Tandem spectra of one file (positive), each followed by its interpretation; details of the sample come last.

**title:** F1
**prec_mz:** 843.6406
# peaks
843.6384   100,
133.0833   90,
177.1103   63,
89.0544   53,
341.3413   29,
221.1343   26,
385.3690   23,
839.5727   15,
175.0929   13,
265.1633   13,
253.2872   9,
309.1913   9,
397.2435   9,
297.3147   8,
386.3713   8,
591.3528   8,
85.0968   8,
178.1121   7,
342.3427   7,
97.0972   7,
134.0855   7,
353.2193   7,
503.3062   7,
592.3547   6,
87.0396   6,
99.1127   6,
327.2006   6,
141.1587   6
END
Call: Best ion formula, uncertain: C44H91O14+. RT = 359 s

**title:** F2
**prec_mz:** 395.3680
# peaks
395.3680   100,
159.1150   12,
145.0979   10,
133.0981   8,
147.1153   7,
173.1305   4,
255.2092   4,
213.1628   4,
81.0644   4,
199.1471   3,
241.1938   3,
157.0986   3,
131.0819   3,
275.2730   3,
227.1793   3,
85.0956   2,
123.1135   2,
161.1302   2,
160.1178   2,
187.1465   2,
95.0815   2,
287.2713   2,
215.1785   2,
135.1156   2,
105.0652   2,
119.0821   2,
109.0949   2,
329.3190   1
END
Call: Best ion formula, uncertain: C29H47+. Class: Steroids and steroid derivatives. (p = 0.88). RT = 360 s.
Ranked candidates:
- Ikshusterol, CCC(CCC(C)C1CCC2C3C(O)C=C4CC(O)CCC4(C)C3CCC12C)C(C)C as [M+H-2H2O]+ 0.19
- Stigmast-4-ene-3,6-diol, CCC(CCC(C)C1CCC2C3CC(O)C4=CC(O)CCC4(C)C3CCC12C)C(C)C as [M+H-2H2O]+ 0.04
- CCC(CCC(C)C1CCC2C3C=CC4=CC=CCC4(C)C3CCC12C)C(C)C as [M+H]+ 0.04
- something else 0.73
Peak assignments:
- 135.1156 C10H15+
- 147.1153 C11H15+
- 159.1150 C12H15+
- 161.1302 C12H17+
- 173.1305 C13H17+
- 187.1465 C14H19+
- 199.1471 C15H19+ (loss of C14H28)
- 213.1628 C16H21+ (loss of C13H26)
- 215.1785 C16H23+ (loss of C13H24)
- 227.1793 C17H23+ (loss of C12H24)
- 241.1938 C18H25+ (loss of C11H22)
- 255.2092 C19H27+ (loss of C10H20)
- 275.2730 C20H35+ (loss of C9H12)
- 287.2713 C21H35+ (loss of C8H12)
- 329.3190 C24H41+ (loss of C5H6)
- 395.3680 precursor

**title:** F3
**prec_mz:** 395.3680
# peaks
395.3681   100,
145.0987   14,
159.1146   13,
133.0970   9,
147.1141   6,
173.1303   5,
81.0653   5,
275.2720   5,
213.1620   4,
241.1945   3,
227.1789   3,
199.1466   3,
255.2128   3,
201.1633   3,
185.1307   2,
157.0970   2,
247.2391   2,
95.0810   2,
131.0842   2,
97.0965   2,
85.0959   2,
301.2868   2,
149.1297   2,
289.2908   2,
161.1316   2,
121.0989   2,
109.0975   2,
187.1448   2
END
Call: Best ion formula, uncertain: C29H47+. Class: Steroids and steroid derivatives. (p = 0.88). RT = 361 s.
Ranked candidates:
- Ikshusterol, CCC(CCC(C)C1CCC2C3C(O)C=C4CC(O)CCC4(C)C3CCC12C)C(C)C as [M+H-2H2O]+ 0.19
- Stigmast-4-ene-3,6-diol, CCC(CCC(C)C1CCC2C3CC(O)C4=CC(O)CCC4(C)C3CCC12C)C(C)C as [M+H-2H2O]+ 0.04
- CCC(CCC(C)C1CCC2C3C=CC4=CC=CCC4(C)C3CCC12C)C(C)C as [M+H]+ 0.04
- something else 0.73
Peak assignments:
- 121.0989 C9H13+
- 131.0842 C10H11+
- 159.1146 C12H15+
- 161.1316 C12H17+
- 173.1303 C13H17+
- 185.1307 C14H17+
- 199.1466 C15H19+ (loss of C14H28)
- 201.1633 C15H21+ (loss of C14H26)
- 213.1620 C16H21+ (loss of C13H26)
- 227.1789 C17H23+ (loss of C12H24)
- 241.1945 C18H25+ (loss of C11H22)
- 247.2391 C18H31+ (loss of C11H16)
- 275.2720 C20H35+ (loss of C9H12)
- 289.2908 C21H37+ (loss of C8H10)
- 301.2868 C22H37+ (loss of C7H10)
- 395.3681 precursor

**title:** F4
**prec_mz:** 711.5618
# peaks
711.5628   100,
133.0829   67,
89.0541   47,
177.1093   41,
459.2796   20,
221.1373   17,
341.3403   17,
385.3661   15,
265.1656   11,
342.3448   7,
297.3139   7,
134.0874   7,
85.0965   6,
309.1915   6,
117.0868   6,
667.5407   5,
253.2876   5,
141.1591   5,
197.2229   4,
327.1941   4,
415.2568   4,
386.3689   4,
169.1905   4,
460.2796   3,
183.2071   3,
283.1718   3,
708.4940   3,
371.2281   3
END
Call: C38H79O11+; most likely C38H78O11 as [M+H]+. No structure assigned. RT = 361 s

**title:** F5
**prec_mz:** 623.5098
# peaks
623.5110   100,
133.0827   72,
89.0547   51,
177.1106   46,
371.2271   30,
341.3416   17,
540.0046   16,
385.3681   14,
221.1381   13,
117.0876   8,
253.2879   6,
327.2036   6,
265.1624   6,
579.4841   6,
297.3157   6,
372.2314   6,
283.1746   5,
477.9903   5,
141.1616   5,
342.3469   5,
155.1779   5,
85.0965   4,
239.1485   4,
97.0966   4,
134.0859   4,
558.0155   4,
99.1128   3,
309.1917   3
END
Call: C34H71O9+; most likely C34H70O9 as [M+H]+. No structure assigned. RT = 362 s

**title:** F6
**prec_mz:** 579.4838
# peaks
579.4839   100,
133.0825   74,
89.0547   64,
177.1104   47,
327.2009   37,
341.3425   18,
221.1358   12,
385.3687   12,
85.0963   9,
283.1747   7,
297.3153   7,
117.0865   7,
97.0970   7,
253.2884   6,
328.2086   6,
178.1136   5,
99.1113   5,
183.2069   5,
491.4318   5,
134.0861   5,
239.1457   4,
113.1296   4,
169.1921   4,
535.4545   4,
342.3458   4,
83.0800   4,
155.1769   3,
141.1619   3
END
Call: Composition C32H67O8+; not identified further. RT = 364 s

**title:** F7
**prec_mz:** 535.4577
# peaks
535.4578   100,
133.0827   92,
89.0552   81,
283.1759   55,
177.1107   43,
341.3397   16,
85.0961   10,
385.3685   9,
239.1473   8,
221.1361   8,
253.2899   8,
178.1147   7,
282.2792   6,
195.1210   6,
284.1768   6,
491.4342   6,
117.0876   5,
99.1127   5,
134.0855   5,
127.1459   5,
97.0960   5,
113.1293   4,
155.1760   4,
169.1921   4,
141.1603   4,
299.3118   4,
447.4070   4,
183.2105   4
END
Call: C30H63O7+; most likely C30H62O7 as [M+H]+. No structure assigned. RT = 364 s

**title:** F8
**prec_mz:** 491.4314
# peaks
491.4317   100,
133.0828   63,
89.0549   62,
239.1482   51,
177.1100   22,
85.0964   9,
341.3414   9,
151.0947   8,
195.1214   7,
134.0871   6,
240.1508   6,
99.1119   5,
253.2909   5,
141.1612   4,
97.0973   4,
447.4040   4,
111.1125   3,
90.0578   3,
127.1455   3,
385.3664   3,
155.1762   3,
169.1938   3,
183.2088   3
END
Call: C28H59O6+; most likely C28H58O6 as [M+H]+. No structure assigned. RT = 365 s

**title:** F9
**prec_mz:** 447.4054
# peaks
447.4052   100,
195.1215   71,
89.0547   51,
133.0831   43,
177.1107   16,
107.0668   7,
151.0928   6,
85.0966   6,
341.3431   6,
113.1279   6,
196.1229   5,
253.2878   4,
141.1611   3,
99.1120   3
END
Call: C26H55O5+; most likely C26H54O5 as [M+H]+. No structure assigned. RT = 366 s

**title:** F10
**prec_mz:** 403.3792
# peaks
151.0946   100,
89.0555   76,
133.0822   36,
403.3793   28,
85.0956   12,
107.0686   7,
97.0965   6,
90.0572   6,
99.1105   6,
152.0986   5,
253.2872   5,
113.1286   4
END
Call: Best ion formula, uncertain: C24H51O4+. A better scan would help confirm this. RT = 367 s

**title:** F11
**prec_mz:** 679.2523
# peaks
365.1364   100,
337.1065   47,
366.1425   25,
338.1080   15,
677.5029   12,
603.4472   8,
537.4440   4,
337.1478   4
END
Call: Candidate ion formulas, none certain: C40H39O10+, score 0.23; C33H43O15+, score 0.10. RT = 370 s

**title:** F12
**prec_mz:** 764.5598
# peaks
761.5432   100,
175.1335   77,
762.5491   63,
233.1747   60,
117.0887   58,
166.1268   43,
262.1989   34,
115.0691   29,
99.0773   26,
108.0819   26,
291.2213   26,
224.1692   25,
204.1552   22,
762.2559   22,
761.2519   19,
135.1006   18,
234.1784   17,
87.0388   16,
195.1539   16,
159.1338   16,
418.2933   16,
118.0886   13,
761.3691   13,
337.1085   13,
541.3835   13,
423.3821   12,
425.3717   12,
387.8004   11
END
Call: Best ion formula, uncertain: C42H79NNaO9+. This ion alone may not settle the call. RT = 370 s

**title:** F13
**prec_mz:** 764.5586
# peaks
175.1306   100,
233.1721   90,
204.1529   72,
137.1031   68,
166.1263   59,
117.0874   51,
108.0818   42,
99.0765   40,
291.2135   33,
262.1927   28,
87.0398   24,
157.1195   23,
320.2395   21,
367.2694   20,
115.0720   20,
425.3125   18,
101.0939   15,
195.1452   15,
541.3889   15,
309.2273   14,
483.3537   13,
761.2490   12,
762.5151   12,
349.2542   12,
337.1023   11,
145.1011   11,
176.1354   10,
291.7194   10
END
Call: A weak lead: HexCer 36:2;O3, C42H79NO9, [M+Na]+. This ion alone may not settle the call. (p = 0.70). RT = 371 s.
Peak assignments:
- 108.0818 C7H10N+
- 145.1011 C11H13+
- 175.1306 C9H19O3+
- 233.1721 C12H25O4+
- 291.2135 C15H31O5+
- 309.2273 C15H33O6+
- 320.2395 C16H34NO5+
- 367.2694 C18H39O7+

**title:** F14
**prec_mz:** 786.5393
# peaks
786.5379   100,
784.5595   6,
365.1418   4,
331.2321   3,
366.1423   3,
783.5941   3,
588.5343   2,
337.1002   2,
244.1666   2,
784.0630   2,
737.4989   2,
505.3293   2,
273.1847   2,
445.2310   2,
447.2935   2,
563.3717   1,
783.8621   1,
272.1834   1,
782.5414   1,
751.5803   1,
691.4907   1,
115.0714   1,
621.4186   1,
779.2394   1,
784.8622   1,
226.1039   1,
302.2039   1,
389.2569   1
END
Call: Best ion formula, uncertain: C46H77NO7P+. This ion alone may not settle the call. RT = 371 s

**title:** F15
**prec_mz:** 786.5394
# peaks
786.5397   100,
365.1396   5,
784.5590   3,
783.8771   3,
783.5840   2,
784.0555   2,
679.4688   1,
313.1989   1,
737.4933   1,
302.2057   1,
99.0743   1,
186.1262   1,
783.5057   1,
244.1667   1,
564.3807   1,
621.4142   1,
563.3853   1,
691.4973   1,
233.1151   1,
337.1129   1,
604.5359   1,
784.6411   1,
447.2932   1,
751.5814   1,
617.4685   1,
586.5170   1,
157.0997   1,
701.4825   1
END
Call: Best ion formula, uncertain: C46H77NO7P+. This ion alone may not settle the call. RT = 372 s

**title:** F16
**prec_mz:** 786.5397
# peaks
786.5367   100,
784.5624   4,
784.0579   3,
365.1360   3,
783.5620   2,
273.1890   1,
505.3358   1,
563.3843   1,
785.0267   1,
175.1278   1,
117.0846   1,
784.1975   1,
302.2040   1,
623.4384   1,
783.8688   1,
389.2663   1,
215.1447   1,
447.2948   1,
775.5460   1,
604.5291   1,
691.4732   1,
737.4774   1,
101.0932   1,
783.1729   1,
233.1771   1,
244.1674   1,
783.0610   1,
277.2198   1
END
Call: Best ion formula, uncertain: C46H77NO7P+. This ion alone may not settle the call. RT = 373 s

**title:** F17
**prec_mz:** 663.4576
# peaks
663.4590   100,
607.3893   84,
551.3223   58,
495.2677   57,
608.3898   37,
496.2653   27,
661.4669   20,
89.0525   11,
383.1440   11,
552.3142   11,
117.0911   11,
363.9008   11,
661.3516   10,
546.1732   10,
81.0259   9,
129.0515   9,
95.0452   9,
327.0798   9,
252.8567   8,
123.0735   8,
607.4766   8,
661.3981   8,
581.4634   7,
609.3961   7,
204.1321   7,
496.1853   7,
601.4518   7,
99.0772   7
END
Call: Neutral losses: C4H8 to 607.3893. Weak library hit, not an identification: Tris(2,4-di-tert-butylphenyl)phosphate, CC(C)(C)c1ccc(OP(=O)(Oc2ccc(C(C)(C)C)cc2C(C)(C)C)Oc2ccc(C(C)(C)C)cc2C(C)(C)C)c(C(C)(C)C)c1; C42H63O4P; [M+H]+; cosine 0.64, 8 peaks. RT = 378 s

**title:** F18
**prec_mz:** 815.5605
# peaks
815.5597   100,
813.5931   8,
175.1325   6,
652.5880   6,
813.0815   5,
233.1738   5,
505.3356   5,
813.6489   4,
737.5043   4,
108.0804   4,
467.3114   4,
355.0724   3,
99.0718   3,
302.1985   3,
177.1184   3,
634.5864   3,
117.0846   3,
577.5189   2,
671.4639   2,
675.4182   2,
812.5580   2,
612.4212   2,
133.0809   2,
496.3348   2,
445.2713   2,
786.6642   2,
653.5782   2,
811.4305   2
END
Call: Best ion formula, uncertain: C46H81NaO8P+. This ion alone may not settle the call. RT = 379 s

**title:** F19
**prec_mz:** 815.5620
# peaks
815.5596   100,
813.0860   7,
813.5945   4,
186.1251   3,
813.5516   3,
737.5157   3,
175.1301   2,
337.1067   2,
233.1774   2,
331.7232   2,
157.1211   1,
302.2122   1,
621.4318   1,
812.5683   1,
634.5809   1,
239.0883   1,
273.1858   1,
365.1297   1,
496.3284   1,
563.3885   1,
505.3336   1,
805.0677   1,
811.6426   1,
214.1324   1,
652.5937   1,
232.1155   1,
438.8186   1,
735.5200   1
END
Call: Best ion formula, uncertain: C46H81NaO8P+. This ion alone may not settle the call. RT = 380 s

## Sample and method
Organism or sample type: Homo sapiens
Acquired on: maXis
Run details: material: skin; clinical group: healthy
Project: DrugMetabolism
Tags: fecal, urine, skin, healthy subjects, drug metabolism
